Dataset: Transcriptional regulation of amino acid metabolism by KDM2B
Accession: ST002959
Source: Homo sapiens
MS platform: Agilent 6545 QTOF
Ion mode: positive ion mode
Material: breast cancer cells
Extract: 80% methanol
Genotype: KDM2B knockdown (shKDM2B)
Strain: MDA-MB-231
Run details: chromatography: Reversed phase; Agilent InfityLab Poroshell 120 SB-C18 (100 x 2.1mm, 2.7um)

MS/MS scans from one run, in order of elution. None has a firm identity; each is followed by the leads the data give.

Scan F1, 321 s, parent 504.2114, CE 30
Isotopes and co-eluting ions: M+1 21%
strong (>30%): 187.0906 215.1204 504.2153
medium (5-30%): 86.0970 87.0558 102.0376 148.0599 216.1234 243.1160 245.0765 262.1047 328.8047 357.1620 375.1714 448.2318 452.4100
Precursor loses C5H7NO3 to 375.1714. Tentative formulas, best first: C26H32F2N3O3S+ (83% of fragment height). If right, neutral C26H31F2N3O3S, [M+H]+. If C26H32F2N3O3S+: main product ions: 243.1160 C11H19N2O2S+, 187.0906 C8H15N2OS+, 102.0376 C4H8NS+, 87.0558 C3H7N2O+.

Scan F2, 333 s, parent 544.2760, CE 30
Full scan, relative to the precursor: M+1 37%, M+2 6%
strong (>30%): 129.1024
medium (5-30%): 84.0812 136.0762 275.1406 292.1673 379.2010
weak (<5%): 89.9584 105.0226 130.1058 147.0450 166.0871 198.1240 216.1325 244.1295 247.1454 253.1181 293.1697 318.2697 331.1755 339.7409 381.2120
Low-mass fragments fit 136.0762 C8H10NO+, 129.1024 C6H13N2O+, 84.0812 C5H10N+.

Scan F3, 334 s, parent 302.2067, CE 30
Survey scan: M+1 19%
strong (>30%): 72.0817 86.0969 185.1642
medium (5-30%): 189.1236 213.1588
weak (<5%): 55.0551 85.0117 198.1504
Assigned ions: 86.0969 C5H12N+, 72.0817 C4H10N+. Composition C14H28N3O4+; not identified further. (p = 1.00)

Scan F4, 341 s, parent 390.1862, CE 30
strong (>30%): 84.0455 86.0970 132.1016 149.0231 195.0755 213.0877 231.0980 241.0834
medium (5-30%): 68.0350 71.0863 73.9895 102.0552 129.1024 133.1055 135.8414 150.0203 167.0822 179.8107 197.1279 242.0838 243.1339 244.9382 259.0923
Fragment formulas: 241.0834 C10H13N2O5+, 231.0980 C9H15N2O5+, 213.0877 C9H13N2O4+, 149.0231 C8H5O3+, 132.1016 C6H14NO2+, 86.0970 C5H12N+. Tentatively Glu-Glu-Leu, CC(C)CC(NC(=O)C(CCC(=O)O)NC(=O)C(N)CCC(=O)O)C(=O)O or a related isomer (C16H27N3O8, [M+H]+). Likely class: Polypeptides. (p = 0.52).
Possible structures for C16H27N3O8 [M+H]+ (probability): Glu-Glu-Leu, CC(C)CC(NC(=O)C(CCC(=O)O)NC(=O)C(N)CCC(=O)O)C(=O)O: 0.34 | Glu-Glu-Ile, CCC(C)C(NC(=O)C(CCC(=O)O)NC(=O)C(N)CCC(=O)O)C(=O)O: 0.10 | something else: 0.56

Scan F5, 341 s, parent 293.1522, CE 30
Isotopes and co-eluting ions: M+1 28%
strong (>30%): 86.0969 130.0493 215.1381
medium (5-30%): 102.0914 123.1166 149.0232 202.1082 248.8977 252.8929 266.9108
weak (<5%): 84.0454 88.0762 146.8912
Low-mass fragments fit 123.1166 C9H15+, 102.0914 C5H12NO+, 86.0969 C5H12N+.

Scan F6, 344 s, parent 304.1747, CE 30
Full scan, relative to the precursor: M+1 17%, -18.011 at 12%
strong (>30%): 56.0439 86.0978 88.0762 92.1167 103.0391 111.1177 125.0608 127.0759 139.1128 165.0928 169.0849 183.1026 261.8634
Assigned ions: 127.0759 C7H11O2+, 111.1177 C8H15+, 88.0762 C4H10NO+. Tentative composition C14H26NO6+. (p = 0.61).
Possible structures for C14H22O6 [M+NH4]+ (probability): Botcinin H, CC(=O)OC1C(C)C(=O)OC2C(C)C(O)C(C)OC12C: 0.11 | something else: 0.89

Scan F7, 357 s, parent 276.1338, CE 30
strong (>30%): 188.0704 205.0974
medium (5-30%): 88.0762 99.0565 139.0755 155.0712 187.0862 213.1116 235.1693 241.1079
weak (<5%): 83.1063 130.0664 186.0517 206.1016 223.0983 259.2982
Fragment formulas: 205.0974 C11H13N2O2+, 188.0704 C11H10NO2+, 155.0712 C8H11O3+, 99.0565 C4H7N2O+. [M+H]+ of C14H17N3O3; probably Alanyl-tryptophan, CC(N)C(=O)NC(Cc1c[nH]c2ccccc12)C(=O)O or a near isomer. Likely class: Carboxylic acids and derivatives. (p = 0.71).
Possible structures for C14H17N3O3 [M+H]+ (probability): Alanyl-tryptophan, CC(N)C(=O)NC(Cc1c[nH]c2ccccc12)C(=O)O: 0.71 | something else: 0.29

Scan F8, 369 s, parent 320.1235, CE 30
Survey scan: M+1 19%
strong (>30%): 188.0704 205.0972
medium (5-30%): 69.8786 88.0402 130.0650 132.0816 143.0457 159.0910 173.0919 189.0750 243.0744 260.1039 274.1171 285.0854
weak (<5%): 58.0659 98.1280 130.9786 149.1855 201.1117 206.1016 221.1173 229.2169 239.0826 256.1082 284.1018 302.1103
Tentatively aspartyltryptophan, NC(CC(=O)O)C(=O)NC(Cc1c[nH]c2ccccc12)C(=O)O or a related isomer (C15H17N3O5, [M+H]+). Likely class: Carboxylic acids and derivatives. (p = 0.54).
Possible structures for C15H17N3O5 [M+H]+ (probability): aspartyltryptophan, NC(CC(=O)O)C(=O)NC(Cc1c[nH]c2ccccc12)C(=O)O: 0.54 | NC(CC(=O)NC(Cc1c[nH]c2ccccc12)C(=O)O)C(=O)O: 0.04 | something else: 0.42

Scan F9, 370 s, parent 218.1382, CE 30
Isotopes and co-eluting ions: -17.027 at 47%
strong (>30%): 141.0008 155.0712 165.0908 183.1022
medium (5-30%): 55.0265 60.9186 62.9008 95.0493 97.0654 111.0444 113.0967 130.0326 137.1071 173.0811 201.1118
Precursor loses NH3 to 201.1118, H2O + NH3 to 183.1022, C2H7N to 173.0811. Likely formula C10H16O4 ([M+NH4]+, ion C10H20NO4+). (p = 0.84)

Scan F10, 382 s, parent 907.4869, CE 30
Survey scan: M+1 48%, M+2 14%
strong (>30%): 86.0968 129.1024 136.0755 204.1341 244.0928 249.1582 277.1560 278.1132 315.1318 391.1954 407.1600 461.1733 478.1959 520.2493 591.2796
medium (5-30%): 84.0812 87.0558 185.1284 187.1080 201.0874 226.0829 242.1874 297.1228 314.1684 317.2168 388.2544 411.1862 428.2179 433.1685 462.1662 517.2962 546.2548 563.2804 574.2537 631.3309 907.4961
Low-mass fragments fit 129.1024 C6H13N2O+, 87.0558 C3H7N2O+, 86.0968 C5H12N+.

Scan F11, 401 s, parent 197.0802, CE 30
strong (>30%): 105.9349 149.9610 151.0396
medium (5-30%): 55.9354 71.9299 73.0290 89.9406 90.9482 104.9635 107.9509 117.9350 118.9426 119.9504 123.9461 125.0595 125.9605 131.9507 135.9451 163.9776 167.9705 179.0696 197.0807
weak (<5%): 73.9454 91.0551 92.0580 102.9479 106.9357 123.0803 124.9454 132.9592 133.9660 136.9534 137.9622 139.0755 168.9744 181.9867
Precursor loses H2O to 179.0696, C2H6O to 151.0396. Likely formula C10H12O4 ([M+H]+, ion C10H13O4+). Much of the strong signal is not assigned to this ion.

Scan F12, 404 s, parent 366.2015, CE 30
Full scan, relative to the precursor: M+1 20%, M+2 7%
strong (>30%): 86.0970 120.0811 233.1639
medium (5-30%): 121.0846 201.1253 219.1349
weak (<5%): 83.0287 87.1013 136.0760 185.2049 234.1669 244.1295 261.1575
Tentatively Phe-Leu-Ser, CC(C)CC(NC(=O)C(N)Cc1ccccc1)C(=O)NC(CO)C(=O)O or a related isomer (C18H27N3O5, [M+H]+). (p = 0.53).
Possible structures for C18H27N3O5 [M+H]+ (probability): Phe-Ile-Ser, CCC(C)C(NC(=O)C(N)Cc1ccccc1)C(=O)NC(CO)C(=O)O: 0.17 | Phe-Leu-Ser, CC(C)CC(NC(=O)C(N)Cc1ccccc1)C(=O)NC(CO)C(=O)O: 0.17 | Leu-Phe-Ser, CC(C)CC(N)C(=O)NC(Cc1ccccc1)C(=O)NC(CO)C(=O)O: 0.03 | something else: 0.63

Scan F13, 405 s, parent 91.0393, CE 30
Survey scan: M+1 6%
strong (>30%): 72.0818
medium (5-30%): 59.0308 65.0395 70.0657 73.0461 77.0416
Unassigned.

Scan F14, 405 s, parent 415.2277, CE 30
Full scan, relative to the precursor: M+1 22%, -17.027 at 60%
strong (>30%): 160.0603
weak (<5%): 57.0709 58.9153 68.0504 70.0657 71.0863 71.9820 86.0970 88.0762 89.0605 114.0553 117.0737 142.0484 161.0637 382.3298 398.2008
Tentative composition C16H35N2O10+. (p = 0.69).
Possible structures for C16H31NO10 [M+NH4]+ (probability): O=C(O)COCC(=O)NCCOCCOCCOCCOCCOCCO: 0.16 | CC(NC(=O)OCCOCCOCCOCCOCCOCCO)C(=O)O (in silico): 0.07 | O=C(O)C(=O)N(CCO)CCOCCOCCOCCOCCOCCO (in silico): 0.04 | something else: 0.73

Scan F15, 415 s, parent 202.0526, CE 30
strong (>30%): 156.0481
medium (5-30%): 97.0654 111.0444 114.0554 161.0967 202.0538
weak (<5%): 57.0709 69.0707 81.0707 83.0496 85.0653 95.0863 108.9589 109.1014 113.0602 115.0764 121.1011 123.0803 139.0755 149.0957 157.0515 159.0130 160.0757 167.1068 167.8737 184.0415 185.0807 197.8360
Precursor loses CH2O2 to 156.0481. Likely formula C8H11NO3S ([M+H]+, ion C8H12NO3S+). (p = 0.88)
